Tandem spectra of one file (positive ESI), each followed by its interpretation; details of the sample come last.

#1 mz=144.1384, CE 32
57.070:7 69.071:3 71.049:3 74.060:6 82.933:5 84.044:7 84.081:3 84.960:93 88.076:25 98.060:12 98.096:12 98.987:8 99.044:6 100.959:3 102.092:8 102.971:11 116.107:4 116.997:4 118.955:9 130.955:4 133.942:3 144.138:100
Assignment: Likely formula C8H17NO ([M+H]+, ion C8H18NO+). The spectrum may be mixed. Retention 10.7 min.

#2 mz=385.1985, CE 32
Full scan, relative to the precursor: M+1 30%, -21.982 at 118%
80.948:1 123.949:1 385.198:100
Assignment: Ion formula probably C21H30NaO5+. A better scan would help confirm this. Retention 10.7 min.

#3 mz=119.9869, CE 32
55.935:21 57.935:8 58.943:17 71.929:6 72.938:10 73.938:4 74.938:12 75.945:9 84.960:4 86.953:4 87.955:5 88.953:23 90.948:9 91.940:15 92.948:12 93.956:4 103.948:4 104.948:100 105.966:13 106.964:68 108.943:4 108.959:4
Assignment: Reads as inorganic or metal-containing ion. The spectrum may be mixed. Retention 10.7 min.

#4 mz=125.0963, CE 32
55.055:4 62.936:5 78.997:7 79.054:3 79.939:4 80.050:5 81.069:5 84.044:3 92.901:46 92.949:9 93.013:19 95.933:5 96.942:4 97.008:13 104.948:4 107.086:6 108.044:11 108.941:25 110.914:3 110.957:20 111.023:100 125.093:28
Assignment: Ion formula probably C8H13O+. May be an in-source fragment. Some main peaks are unassigned, so the spectrum may be mixed. The spectrum may be mixed. Retention 10.7 min.

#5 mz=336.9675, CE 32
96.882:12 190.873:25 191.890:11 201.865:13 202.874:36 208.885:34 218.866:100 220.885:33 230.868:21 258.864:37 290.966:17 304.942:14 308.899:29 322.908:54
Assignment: Reads as inorganic or metal-containing ion. The spectrum may be mixed. Retention 10.7 min.

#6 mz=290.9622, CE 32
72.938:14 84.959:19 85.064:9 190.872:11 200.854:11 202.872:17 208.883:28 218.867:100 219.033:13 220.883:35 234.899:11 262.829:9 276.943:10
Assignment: Reads as inorganic or metal-containing ion. The spectrum may be mixed. Retention 10.6 min.

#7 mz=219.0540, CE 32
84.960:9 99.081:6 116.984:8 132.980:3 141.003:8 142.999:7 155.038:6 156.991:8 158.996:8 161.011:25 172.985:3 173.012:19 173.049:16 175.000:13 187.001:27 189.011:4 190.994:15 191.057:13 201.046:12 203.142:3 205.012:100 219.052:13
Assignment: Not annotated. The spectrum may be mixed. Retention 10.8 min.

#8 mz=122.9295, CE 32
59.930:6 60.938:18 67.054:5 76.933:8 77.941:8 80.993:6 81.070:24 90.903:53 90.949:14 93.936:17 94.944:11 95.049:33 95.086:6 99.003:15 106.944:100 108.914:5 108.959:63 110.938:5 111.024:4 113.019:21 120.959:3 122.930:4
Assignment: Mass differences fit CH4O to 90.903. The spectrum may be mixed. Retention 10.6 min.

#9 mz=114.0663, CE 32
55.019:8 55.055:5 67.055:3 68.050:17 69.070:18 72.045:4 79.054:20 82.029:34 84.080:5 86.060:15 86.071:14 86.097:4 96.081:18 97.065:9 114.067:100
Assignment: Ion formula probably C4H8N3O+. The spectrum may be mixed. Retention 10.7 min.

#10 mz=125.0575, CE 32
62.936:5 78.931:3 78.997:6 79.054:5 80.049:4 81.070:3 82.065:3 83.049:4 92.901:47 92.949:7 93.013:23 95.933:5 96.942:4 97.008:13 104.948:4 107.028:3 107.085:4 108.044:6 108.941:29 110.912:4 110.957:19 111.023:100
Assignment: No annotation. The spectrum may be mixed. Retention 10.8 min.

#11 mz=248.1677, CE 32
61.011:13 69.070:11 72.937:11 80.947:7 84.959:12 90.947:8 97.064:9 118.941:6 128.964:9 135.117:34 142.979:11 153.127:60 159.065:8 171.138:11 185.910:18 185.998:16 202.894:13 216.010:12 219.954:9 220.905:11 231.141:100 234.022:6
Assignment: The ion is C12H26NO2S+. A better scan would help confirm this. The spectrum may be mixed. Retention 10.7 min.
Peak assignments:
  231.141 C12H23O2S+ loss of NH3
  171.138 C10H19O2+ loss of C2H7NS
  153.127 C10H17O+ loss of C2H9NOS
  135.117 C10H15+ loss of C2H11NO2S
  97.064 C6H9O+ loss of C6H17NOS
  69.070 C5H9+ loss of C7H17NO2S
  61.011 C2H5S+ loss of C10H21NO2

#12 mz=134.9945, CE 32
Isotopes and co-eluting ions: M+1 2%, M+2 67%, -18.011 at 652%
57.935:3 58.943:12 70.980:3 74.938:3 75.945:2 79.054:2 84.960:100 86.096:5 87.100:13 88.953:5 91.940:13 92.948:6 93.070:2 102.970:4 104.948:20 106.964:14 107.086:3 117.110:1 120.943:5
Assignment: Reads as inorganic or metal-containing ion. Retention 10.7 min.

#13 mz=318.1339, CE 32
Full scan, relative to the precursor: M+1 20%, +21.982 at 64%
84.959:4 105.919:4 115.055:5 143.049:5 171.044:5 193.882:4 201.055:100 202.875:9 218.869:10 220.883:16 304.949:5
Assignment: Ion formula probably C17H20NO5+. Retention 10.7 min.
Peak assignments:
  201.055 C12H9O3+ loss of C5H11NO2
  171.044 C11H7O2+ loss of C6H13NO3
  143.049 C10H7O+ loss of C7H13NO4
  115.055 C9H7+

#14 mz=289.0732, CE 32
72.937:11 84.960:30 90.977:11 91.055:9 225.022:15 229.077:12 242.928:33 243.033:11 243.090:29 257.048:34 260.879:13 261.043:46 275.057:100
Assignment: Mass differences fit C2H4 to 261.043, CH4O to 257.048, C2H6O to 243.033. Retention 10.7 min.

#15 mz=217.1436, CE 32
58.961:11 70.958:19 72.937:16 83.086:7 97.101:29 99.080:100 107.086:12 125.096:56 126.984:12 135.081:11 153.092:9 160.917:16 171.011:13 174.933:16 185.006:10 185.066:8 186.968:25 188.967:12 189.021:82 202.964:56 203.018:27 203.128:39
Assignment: Likely formula C11H20O4 ([M+H]+, ion C11H21O4+). The spectrum may be mixed. Retention 10.7 min.

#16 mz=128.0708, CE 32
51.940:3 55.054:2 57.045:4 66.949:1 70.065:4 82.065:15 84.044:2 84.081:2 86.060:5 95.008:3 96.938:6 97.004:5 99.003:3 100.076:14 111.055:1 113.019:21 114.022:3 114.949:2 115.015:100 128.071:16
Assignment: The ion is C6H10NO2+. A better scan would help confirm this. Some main peaks are unassigned, so the spectrum may be mixed. The spectrum may be mixed. Retention 10.7 min.

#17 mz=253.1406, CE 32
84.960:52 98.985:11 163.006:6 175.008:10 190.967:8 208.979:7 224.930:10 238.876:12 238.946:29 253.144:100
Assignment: Reads as inorganic or metal-containing ion. The spectrum may be mixed. Retention 10.7 min.

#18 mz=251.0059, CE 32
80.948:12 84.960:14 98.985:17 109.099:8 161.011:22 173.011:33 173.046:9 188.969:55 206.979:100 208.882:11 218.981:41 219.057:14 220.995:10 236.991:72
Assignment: Reads as inorganic or metal-containing ion. The spectrum may be mixed. Retention 10.7 min.

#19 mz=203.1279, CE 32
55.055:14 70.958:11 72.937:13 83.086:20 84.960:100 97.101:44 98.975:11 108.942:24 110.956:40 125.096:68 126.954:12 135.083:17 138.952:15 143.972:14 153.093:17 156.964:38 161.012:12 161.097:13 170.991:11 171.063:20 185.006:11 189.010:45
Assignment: Ion formula probably C10H19O4+. May be an in-source fragment. Some main peaks are unassigned, so the spectrum may be mixed. The spectrum may be mixed. Retention 10.7 min.

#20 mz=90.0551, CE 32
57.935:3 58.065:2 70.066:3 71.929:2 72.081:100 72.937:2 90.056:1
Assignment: Ion formula probably C3H8NO2+. May be an in-source fragment. Some main peaks are unassigned, so the spectrum may be mixed. The spectrum may be mixed. Retention 10.7 min.

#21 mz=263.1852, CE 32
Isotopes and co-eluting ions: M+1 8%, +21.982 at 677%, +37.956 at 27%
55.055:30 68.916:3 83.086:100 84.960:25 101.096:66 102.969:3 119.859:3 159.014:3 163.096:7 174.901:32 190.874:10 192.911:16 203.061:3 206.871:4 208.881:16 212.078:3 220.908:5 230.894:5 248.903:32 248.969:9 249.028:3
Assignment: By mass alone: 101.096 C6H13O+, 83.086 C6H11+, 55.055 C4H7+. Retention 10.7 min.

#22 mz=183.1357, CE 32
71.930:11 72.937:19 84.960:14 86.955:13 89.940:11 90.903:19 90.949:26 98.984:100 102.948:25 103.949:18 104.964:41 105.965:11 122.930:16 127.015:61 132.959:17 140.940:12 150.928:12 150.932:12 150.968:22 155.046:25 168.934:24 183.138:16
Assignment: No confident match or formula. The spectrum may be mixed. Retention 10.6 min.

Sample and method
Sample origin: Homo sapiens
Acquired on: Thermo Q Exactive HF-X Orbitrap
Study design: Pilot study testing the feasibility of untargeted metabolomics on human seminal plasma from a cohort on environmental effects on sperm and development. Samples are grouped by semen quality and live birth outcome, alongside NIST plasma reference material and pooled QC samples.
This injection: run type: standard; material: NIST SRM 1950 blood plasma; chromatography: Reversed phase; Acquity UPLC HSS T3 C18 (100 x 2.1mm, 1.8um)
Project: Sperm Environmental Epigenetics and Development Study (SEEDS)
